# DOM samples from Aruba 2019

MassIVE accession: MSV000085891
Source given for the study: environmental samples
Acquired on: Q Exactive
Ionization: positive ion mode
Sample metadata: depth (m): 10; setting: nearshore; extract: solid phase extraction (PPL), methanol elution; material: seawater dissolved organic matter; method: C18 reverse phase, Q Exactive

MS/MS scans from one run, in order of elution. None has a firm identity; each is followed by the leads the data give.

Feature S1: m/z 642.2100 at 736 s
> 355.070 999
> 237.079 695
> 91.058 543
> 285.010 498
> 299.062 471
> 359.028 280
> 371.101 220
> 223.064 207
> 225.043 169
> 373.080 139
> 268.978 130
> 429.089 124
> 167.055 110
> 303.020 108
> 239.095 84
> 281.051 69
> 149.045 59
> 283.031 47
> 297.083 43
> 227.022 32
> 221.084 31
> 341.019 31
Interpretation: Likely siloxane background ion.

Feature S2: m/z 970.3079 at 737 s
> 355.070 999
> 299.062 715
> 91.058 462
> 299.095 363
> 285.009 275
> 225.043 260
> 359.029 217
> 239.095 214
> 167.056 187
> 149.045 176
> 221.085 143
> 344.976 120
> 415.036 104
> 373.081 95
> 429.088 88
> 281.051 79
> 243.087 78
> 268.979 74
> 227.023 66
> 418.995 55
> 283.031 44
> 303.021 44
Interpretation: Likely siloxane background ion.

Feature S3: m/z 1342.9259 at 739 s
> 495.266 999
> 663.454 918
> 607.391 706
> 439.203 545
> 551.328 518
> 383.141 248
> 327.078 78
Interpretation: Ion formula C84H130NO8P2+; adduct and structure open. This ion alone may not settle the call. Much of the strong signal is not assigned to this ion.
